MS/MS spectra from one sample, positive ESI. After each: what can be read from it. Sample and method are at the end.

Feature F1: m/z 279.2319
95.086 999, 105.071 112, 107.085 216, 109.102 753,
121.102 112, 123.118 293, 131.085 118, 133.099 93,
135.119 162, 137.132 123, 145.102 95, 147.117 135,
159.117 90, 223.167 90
Ion formula C18H31O2+; adduct and structure open. This scan alone may not settle the call. RT 7.0 min.
Peak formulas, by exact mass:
147.117 C11H15+
137.132 C10H17+
131.085 C10H11+
109.102 C8H13+
107.085 C8H11+
105.071 C8H9+
95.086 C7H11+

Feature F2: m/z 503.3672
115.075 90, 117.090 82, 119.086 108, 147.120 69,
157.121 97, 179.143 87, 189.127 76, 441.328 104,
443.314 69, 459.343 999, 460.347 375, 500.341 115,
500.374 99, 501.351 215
By mass alone: 119.086 C9H11+, 115.075 C6H11O2+. Formula: undetermined. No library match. RT 7.0 min.

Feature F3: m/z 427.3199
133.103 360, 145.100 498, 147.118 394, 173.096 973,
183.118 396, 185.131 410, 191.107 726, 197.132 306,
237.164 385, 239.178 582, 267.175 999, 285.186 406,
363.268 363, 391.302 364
Tentative composition C28H43O3+. This scan alone may not settle the call. RT 7.1 min.
Peak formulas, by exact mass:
363.268 C26H35O+
267.175 C19H23O+
239.178 C18H23+
237.164 C18H21+
197.132 C15H17+
191.107 C12H15O2+
173.096 C12H13O+
147.118 C11H15+

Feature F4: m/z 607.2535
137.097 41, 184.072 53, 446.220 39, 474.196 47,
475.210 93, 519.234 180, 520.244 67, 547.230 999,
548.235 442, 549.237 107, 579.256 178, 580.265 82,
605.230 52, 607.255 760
Tentative composition C35H35N4O6+. This scan alone may not settle the call. RT 7.1 min.

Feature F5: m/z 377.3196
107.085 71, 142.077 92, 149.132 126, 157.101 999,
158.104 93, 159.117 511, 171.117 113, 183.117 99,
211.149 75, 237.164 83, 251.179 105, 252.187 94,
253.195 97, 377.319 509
Tentative composition C28H41+. RT 7.2 min.
Peak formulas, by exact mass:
377.319 C28H41+ precursor
253.195 C19H25+
251.179 C19H23+
237.164 C18H21+
183.117 C14H15+
171.117 C13H15+
159.117 C12H15+
157.101 C12H13+
149.132 C11H17+
107.085 C8H11+

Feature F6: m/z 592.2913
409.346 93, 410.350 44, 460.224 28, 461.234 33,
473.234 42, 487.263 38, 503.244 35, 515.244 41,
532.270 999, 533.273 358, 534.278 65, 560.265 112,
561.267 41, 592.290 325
Likely formula C35H37N5O4 ([M+H]+, ion C35H38N5O4+). RT 7.2 min.
Peak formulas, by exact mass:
592.290 C35H38N5O4+ precursor
560.265 C34H34N5O3+
532.270 C33H34N5O2+
515.244 C33H31N4O2+
473.234 C31H29N4O+

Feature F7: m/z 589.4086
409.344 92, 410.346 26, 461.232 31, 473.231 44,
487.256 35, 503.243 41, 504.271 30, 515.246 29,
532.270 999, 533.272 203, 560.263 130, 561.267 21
Tentative composition C35H57O7+. This scan alone may not settle the call. Much of the strong signal is not assigned to this ion. RT 7.2 min.

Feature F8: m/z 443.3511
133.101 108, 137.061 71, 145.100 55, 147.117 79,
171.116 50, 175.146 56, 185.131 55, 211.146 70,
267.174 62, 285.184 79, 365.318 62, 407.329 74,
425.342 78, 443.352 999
Ion formula C29H47O3+; adduct and structure open. This scan alone may not settle the call. RT 7.2 min.
Peak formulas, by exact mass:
443.352 C29H47O3+ precursor
425.342 C29H45O2+
407.329 C29H43O+
285.184 C19H25O2+
171.116 C13H15+
147.117 C11H15+

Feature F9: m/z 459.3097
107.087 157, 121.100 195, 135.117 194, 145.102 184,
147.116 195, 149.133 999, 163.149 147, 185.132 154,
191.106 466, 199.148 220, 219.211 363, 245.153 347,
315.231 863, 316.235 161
Likely formula C28H42O5 ([M+H]+, ion C28H43O5+). RT 7.3 min.
Candidates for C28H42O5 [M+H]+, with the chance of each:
Chaxine B, CC(C)C(C)C=CC(C)C1CCC2C(=CC(=O)OC3(C)CCC(O)CC3=O)C(=O)CCC21C: 19%
other: 81%
Peak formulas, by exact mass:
315.231 C21H31O2+
245.153 C16H21O2+
219.211 C16H27+
199.148 C15H19+
191.106 C12H15O2+
185.132 C14H17+
163.149 C12H19+
149.133 C11H17+
147.116 C11H15+
135.117 C10H15+

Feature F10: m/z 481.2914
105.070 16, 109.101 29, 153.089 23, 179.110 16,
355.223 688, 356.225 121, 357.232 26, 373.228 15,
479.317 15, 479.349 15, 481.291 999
Likely formula C28H42O5 ([M+Na]+, ion C28H42NaO5+). RT 7.3 min.
Candidates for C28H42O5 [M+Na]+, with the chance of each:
Chaxine B, CC(C)C(C)C=CC(C)C1CCC2C(=CC(=O)OC3(C)CCC(O)CC3=O)C(=O)CCC21C: 30%
CC(C)C(C)C=CC(C)C1CCC2C(=CC(=O)OC3CCC(C)(O)C(=O)C3)C(=O)CCC21C: 3%
other: 67%
Peak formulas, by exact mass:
481.291 C28H42NaO5+ precursor
355.223 C21H32NaO3+
109.101 C8H13+

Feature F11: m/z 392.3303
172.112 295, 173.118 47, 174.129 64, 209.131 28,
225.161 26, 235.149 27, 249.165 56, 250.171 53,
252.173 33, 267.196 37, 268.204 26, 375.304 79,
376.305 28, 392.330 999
Tentative composition C28H42N+. This scan alone may not settle the call. RT 7.4 min.
Peak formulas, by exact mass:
392.330 C28H42N+ precursor
375.304 C28H39+
250.171 C19H22+•
249.165 C19H21+
235.149 C18H19+
209.131 C16H17+
174.129 C12H16N+
172.112 C12H14N+

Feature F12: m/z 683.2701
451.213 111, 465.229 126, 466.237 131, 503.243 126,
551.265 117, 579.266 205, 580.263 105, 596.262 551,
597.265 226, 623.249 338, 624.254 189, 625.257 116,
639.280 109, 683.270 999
Mass differences fit CO2 to 639.280, C2H4O2 to 623.249. Formula: undetermined. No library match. RT 7.4 min.

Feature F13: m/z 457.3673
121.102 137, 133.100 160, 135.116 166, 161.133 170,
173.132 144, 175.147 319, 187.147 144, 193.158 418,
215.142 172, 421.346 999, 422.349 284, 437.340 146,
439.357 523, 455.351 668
Ion formula C30H49O3+; adduct and structure open. This scan alone may not settle the call. RT 7.4 min.
Peak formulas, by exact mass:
439.357 C30H47O2+
421.346 C30H45O+
215.142 C15H19O+
193.158 C13H21O+
175.147 C13H19+
173.132 C13H17+
161.133 C12H17+

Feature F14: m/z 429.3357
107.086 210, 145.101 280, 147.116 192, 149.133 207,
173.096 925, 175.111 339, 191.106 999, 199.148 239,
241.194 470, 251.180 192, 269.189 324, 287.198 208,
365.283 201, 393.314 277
Likely formula C28H44O3 ([M+H]+, ion C28H45O3+). RT 7.4 min.
Candidates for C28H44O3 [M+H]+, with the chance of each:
Ergosterol peroxide, CC(C)C(C)C=CC(C)C1CCC2C1(C)CCC1C23C=CC2(CC(O)CCC12C)OO3: 24%
3beta,5alpha-dihydroxyergosta-7,22-dien-6-one, CC(C)C(C)C=CC(C)C1CCC2C3=CC(=O)C4(O)CC(O)CCC4(C)C3CCC21C: 22%
Ananstrep C, CC(C)C(C)C=CC(C)C1CCC2C3=C(CCC21C)C1(C)CCC(O)CC12OC2C3O: 7%
other: 47%
Peak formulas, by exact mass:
393.314 C28H41O+
365.283 C26H37O+
269.189 C19H25O+
199.148 C15H19+
191.106 C12H15O2+
175.111 C12H15O+
173.096 C12H13O+
149.133 C11H17+
147.116 C11H15+
107.086 C8H11+

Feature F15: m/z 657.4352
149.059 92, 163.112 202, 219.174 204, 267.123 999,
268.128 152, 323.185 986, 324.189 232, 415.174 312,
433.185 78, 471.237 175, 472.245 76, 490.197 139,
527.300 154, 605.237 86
[M+H]+ of C39H60O8; best candidate, uncertain: CC(C)(C)c1cc(CCC(=O)OCC(CO)(CO)COC(=O)CCc2cc(C(C)(C)C)c(O)c(C(C)(C)C)c2)cc(C(C)(C)C)c1O. RT 7.5 min.
Candidates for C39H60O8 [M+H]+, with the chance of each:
CC(C)(C)c1cc(CCC(=O)OCC(CO)(CO)COC(=O)CCc2cc(C(C)(C)C)c(O)c(C(C)(C)C)c2)cc(C(C)(C)C)c1O: 63%
CC(C)(C)c1cc(CCC(=O)OCC(C)(COC(=O)CCc2cc(C(C)(C)C)c(O)c(C(C)(C)C)c2)C(O)O)cc(C(C)(C)C)c1O: 7%
other: 30%
Peak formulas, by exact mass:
527.300 C31H43O7+
471.237 C27H35O7+
433.185 C23H29O8+
415.174 C23H27O7+
323.185 C18H27O5+
267.123 C14H19O5+
219.174 C15H23O+
163.112 C11H15O+
149.059 C9H9O2+

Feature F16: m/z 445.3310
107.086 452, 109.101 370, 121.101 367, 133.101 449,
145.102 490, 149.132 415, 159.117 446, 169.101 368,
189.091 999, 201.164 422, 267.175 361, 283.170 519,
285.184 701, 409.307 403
Likely formula C28H44O4 ([M+H]+, ion C28H45O4+). This scan alone may not settle the call. RT 7.5 min.
Peak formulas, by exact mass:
285.184 C19H25O2+
201.164 C15H21+
189.091 C12H13O2+
169.101 C13H13+
159.117 C12H15+
149.132 C11H17+
109.101 C8H13+
107.086 C8H11+

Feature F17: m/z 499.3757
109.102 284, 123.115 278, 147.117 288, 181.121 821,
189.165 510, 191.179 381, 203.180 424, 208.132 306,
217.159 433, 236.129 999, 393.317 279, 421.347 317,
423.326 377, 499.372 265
Ion formula C32H51O4+; adduct and structure open. This scan alone may not settle the call. RT 7.5 min.

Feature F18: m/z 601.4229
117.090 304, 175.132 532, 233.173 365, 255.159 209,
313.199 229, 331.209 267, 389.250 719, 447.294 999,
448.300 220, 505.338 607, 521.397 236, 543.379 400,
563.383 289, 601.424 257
Tentative composition C40H57O4+. This scan alone may not settle the call. RT 7.7 min.

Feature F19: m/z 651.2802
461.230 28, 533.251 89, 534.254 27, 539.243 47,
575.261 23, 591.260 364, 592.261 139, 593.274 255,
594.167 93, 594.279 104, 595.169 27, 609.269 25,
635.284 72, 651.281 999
Tentative composition C37H39N4O7+. This scan alone may not settle the call. RT 7.7 min.
Peak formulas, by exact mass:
651.281 C37H39N4O7+ precursor
609.269 C35H37N4O6+
593.274 C35H37N4O5+
591.260 C35H35N4O5+

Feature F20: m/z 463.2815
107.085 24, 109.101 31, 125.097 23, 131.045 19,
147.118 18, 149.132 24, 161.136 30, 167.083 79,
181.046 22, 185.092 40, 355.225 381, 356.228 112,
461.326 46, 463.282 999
Likely formula C28H40O4 ([M+Na]+, ion C28H40NaO4+). RT 7.8 min.
Candidates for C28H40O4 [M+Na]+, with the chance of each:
Jiangxienone, CC(C)C(C)C=CC(C)C1CCC2C(=CC(=O)OC3(C)CCC=CC3=O)C(=O)CCC21C: 38%
CC(C)C(C)CCC(C)C1C=CC2C(=CC(=O)OC3(C)CCC=CC3=O)C(=O)CCC21C (in silico): 7%
other: 55%
Peak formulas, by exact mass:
463.282 C28H40NaO4+ precursor
355.225 C21H32NaO3+
181.046 C7H10NaO4+
149.132 C11H17+
125.097 C8H13O+
109.101 C8H13+
107.085 C8H11+

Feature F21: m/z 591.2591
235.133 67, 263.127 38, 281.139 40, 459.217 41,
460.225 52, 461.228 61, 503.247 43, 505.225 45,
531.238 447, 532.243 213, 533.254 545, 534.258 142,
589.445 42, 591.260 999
Likely formula C35H34N4O5 ([M+H]+, ion C35H35N4O5+). This scan alone may not settle the call. RT 7.8 min.
Peak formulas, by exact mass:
591.260 C35H35N4O5+ precursor
533.254 C33H33N4O3+
531.238 C33H31N4O3+
505.225 C31H29N4O3+
263.127 C15H19O4+
235.133 C14H19O3+

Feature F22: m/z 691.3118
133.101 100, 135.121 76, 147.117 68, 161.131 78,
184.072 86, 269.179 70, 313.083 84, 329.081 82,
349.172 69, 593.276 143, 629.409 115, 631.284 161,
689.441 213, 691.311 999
By mass alone: 147.117 C11H15+. Formula: undetermined. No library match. RT 7.8 min.

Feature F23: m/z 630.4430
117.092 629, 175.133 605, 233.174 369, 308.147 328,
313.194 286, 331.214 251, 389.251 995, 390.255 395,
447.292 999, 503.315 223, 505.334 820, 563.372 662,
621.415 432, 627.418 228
By mass alone: 117.092 C6H13O2+. Formula: undetermined. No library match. RT 7.8 min.

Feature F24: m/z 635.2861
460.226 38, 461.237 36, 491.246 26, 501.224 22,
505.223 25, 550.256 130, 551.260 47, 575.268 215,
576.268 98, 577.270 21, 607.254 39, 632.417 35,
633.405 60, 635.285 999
Tentative composition C37H39N4O6+. This scan alone may not settle the call. RT 7.9 min.
Peak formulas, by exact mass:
635.285 C37H39N4O6+ precursor
607.254 C35H35N4O6+
575.268 C35H35N4O4+
550.256 C35H36NO5+
505.223 C31H29N4O3+
501.224 C29H31N3O5+•
460.226 C32H30NO2+

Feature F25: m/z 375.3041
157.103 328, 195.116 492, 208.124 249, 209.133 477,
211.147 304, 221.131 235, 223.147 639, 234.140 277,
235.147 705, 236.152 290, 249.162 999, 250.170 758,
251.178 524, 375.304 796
Tentative composition C28H39+. This scan alone may not settle the call. RT 8.0 min.
Peak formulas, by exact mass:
375.304 C28H39+ precursor
250.170 C19H22+•
249.162 C19H21+
235.147 C18H19+
234.140 C18H18+•
223.147 C17H19+
211.147 C16H19+
209.133 C16H17+
208.124 C16H16+•
195.116 C15H15+

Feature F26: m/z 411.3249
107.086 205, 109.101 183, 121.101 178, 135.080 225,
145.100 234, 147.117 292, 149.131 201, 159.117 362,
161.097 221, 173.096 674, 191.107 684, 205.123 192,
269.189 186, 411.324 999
Ion formula C28H43O2+; adduct and structure open. Class: Steroids and steroid derivatives. This scan alone may not settle the call. RT 8.0 min.
Peak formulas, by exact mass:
411.324 C28H43O2+ precursor
269.189 C19H25O+
205.123 C13H17O2+
191.107 C12H15O2+
173.096 C12H13O+
161.097 C11H13O+
159.117 C12H15+
147.117 C11H15+
135.080 C9H11O+
109.101 C8H13+
107.086 C8H11+

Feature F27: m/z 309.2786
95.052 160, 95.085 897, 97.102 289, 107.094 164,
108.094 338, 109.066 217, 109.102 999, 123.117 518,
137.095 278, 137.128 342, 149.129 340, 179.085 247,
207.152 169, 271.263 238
Ion formula C20H37O2+; adduct and structure open. RT 8.0 min.

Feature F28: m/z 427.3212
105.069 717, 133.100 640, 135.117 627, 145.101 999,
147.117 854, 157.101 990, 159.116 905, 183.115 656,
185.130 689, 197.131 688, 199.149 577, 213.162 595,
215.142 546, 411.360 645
Tentative composition C28H43O3+. RT 8.0 min.
Peak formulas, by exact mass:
215.142 C15H19O+
159.116 C12H15+
157.101 C12H13+
147.117 C11H15+
135.117 C10H15+
105.069 C8H9+

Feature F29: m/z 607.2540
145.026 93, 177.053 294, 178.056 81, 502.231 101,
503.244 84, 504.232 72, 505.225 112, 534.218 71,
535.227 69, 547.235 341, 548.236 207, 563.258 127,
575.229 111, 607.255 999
Tentative composition C35H35N4O6+. Class: Tetrapyrroles and derivatives. RT 8.0 min.
Peak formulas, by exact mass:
607.255 C35H35N4O6+ precursor
575.229 C34H31N4O5+
547.235 C33H31N4O4+
505.225 C31H29N4O3+
502.231 C29H32N3O5+
177.053 C8H7N3O2+•

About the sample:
Organism: Atta texana
MS platform: maXis
Study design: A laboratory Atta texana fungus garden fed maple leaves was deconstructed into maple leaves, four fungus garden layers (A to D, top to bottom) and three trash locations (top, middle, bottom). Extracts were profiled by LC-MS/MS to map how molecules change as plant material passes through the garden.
Setting: fungus garden layer A
Material: fungus garden
Extract: dichloromethane-methanol (2:1)
Method: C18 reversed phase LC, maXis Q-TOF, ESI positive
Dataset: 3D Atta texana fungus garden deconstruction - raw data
